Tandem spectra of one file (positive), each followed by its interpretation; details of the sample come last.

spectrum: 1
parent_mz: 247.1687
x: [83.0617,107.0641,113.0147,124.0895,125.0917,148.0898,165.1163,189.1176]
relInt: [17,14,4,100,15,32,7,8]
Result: Possibly a dimer of the ion at 124.0895. Candidate ion formulas, none certain: C16H23O2+ 0.58. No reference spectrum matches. Elutes at 549 s.

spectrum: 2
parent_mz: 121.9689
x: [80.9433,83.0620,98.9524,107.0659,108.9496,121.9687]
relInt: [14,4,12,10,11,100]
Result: Probably not a sample metabolite as such: iron adduct ion, FeC4H4N+. A better scan would help confirm this. Confidence 0.94. Elutes at 502 s.

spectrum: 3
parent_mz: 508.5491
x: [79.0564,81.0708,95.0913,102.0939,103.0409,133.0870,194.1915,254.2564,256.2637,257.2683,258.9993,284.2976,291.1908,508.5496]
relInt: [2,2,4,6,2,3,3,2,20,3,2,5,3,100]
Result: Likely formula C34H69NO ([M+H]+, ion C34H70NO+). A better scan would help confirm this. Confidence 0.71. Elutes at 502 s.
Possible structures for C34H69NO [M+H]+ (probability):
0.25 N-octadecylhexadecanamide, CCCCCCCCCCCCCCCCCCNC(=O)CCCCCCCCCCCCCCC
0.03 N-hexadecyloctadecanamide, CCCCCCCCCCCCCCCCCC(=O)NCCCCCCCCCCCCCCCC
0.72 something else
Assigned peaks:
508.5496: precursor
284.2976: C18H38NO+
256.2637: C16H34NO+
194.1915: C13H24N+
81.0708: C6H9+

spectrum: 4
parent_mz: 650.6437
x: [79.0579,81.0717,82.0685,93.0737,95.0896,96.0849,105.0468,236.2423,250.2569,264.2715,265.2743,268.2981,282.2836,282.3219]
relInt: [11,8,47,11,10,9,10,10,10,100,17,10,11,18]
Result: Likely the lipid Cer 42:1;O2 (C42H83NO3, [M+H]+). Elutes at 522 s.

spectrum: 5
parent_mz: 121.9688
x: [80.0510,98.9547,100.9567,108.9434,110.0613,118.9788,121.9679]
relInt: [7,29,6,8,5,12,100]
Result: Likely inorganic or metal-containing ion. Confidence 0.80. Elutes at 556 s.

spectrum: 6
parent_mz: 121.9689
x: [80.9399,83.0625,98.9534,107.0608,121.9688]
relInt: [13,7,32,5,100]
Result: Likely inorganic or metal-containing ion. Confidence 0.80. Elutes at 555 s.

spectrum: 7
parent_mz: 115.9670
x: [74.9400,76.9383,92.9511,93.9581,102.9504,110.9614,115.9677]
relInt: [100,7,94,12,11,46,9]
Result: Likely inorganic or metal-containing ion. Confidence 0.80. Elutes at 561 s.

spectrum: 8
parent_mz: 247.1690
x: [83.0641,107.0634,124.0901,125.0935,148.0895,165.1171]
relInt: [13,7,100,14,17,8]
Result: Possibly a dimer of the ion at 124.0901. Candidate ion formulas, none certain: C16H23O2+ 0.53. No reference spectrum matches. Elutes at 552 s.

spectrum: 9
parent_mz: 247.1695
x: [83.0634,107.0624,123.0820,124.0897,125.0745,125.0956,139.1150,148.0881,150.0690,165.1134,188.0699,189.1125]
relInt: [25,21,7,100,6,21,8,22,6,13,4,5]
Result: Tentative composition C16H23O2+. Confidence 0.54. Elutes at 535 s.
Assigned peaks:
123.0820: C8H11O+

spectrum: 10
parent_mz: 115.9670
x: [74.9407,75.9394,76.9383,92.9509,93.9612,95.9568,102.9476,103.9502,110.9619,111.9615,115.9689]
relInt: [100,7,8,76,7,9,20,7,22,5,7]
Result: Likely inorganic or metal-containing ion. Confidence 0.80. Elutes at 559 s.

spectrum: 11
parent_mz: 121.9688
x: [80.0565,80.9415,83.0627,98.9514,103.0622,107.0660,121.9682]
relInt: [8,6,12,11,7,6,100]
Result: Probably not a sample metabolite as such: iron adduct ion, FeC4H4N+. Confidence 0.96. Elutes at 500 s.

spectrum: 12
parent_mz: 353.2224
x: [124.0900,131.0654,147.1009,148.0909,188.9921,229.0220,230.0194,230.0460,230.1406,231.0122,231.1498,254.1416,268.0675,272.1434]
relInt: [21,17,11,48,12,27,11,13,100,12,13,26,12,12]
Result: Tentative composition C22H29N2O2+. A better scan would help confirm this. Much of the strong signal is not assigned to this ion. Elutes at 557 s.

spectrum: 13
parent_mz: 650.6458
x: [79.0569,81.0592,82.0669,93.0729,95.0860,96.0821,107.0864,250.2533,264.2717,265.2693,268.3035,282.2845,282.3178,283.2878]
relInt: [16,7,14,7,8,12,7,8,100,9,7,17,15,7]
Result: Likely the lipid Cer 42:1;O2 (C42H83NO3, [M+H]+). Confidence 0.74. Elutes at 530 s.
Assigned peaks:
282.3178: C19H40N+
264.2717: C18H34N+
250.2533: C17H32N+
107.0864: C8H11+
96.0821: C6H10N+
95.0860: C7H11+
82.0669: C5H8N+

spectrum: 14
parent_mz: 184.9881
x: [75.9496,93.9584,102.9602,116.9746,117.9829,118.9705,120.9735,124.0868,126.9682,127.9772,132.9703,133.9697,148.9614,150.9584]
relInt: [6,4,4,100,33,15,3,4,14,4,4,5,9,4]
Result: Likely inorganic or metal-containing ion. Confidence 0.80. Elutes at 561 s.

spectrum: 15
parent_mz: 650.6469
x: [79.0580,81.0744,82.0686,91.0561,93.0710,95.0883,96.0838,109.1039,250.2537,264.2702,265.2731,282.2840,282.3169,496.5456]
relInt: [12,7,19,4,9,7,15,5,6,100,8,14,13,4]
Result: Likely the lipid Cer 42:1;O2 (C42H83NO3, [M+H]+). Confidence 0.74. Elutes at 542 s.
Assigned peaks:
496.5456: C33H70NO+
282.3169: C19H40N+
264.2702: C18H34N+
250.2537: C17H32N+
93.0710: C7H9+

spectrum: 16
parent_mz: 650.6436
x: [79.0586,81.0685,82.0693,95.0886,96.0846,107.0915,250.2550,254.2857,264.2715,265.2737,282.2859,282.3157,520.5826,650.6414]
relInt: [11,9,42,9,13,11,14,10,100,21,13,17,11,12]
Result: Likely the lipid Cer 42:1;O2 (C42H83NO3, [M+H]+). Confidence 0.74. Elutes at 528 s.
Assigned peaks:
650.6414: precursor
520.5826: C36H74N+
282.3157: C19H40N+
264.2715: C18H34N+
254.2857: C17H36N+
250.2550: C17H32N+
81.0685: C6H9+

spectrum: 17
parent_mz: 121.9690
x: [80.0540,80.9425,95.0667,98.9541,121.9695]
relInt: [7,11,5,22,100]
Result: Likely inorganic or metal-containing ion. Confidence 0.80. Elutes at 535 s.

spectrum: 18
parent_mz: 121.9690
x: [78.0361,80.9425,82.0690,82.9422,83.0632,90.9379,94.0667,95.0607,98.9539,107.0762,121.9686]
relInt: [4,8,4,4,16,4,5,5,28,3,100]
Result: Probably not a sample metabolite as such: iron adduct ion, FeC4H4N+. A better scan would help confirm this. Confidence 0.94. Elutes at 535 s.

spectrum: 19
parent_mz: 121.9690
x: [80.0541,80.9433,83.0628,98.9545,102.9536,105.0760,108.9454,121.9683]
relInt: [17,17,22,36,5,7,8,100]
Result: Probably not a sample metabolite as such: iron adduct ion, FeC4H4N+. Confidence 0.96. Elutes at 532 s.

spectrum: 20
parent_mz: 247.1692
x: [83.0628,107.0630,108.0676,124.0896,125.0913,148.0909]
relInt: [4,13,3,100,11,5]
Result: Possibly a dimer of the ion at 124.0896. Candidate ion formulas, none certain: C16H23O2+ 0.14. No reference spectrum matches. Elutes at 550 s.

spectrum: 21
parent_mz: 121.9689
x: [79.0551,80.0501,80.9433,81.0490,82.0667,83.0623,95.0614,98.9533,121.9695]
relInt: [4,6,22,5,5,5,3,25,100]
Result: Likely inorganic or metal-containing ion. Confidence 0.80. Elutes at 554 s.

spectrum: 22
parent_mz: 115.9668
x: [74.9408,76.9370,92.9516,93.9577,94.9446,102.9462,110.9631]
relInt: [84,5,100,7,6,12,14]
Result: Likely inorganic or metal-containing ion. Confidence 0.80. Elutes at 562 s.

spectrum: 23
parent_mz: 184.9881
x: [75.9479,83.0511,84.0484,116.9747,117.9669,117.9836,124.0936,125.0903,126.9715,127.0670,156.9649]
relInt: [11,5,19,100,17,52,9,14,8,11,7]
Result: Likely inorganic or metal-containing ion. A better scan would help confirm this. Confidence 0.77. Elutes at 558 s.

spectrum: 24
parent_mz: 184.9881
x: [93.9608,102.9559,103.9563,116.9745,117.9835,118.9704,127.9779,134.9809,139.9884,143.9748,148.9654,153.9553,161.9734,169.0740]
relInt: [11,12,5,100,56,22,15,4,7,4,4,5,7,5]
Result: Likely inorganic or metal-containing ion. Confidence 0.80. Elutes at 560 s.

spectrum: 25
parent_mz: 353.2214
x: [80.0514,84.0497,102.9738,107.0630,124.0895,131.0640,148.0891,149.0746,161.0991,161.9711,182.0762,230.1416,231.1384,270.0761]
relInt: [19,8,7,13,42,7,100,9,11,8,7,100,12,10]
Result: Tentative composition C22H29N2O2+. A better scan would help confirm this. Confidence 0.81. Elutes at 561 s.
Assigned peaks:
231.1384: C15H19O2+

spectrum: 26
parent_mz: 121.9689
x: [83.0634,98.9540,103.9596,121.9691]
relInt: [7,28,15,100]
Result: Likely inorganic or metal-containing ion. Confidence 0.80. Elutes at 558 s.

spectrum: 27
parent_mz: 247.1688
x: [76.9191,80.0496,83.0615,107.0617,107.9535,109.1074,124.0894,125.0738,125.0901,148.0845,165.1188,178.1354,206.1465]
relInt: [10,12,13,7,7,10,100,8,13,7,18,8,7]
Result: Tentative composition C12H19N6+. A better scan would help confirm this. Much of the strong signal is not assigned to this ion. Elutes at 535 s.

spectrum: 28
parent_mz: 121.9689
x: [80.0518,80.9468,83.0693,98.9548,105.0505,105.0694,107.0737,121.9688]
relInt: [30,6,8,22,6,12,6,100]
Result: Probably not a sample metabolite as such: iron adduct ion, FeC4H4N+. A better scan would help confirm this. Confidence 0.94. Elutes at 502 s.

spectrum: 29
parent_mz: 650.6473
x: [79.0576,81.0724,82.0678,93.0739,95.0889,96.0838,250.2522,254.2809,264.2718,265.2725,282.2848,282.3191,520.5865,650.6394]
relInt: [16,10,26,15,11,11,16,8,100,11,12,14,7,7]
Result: Tentative composition C42H84NO3+. Much of the strong signal is not assigned to this ion. Elutes at 521 s.

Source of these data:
Organism or sample type: Mus musculus
Mass spectrometer: maXis
Sample: material: ear tissue
Dataset: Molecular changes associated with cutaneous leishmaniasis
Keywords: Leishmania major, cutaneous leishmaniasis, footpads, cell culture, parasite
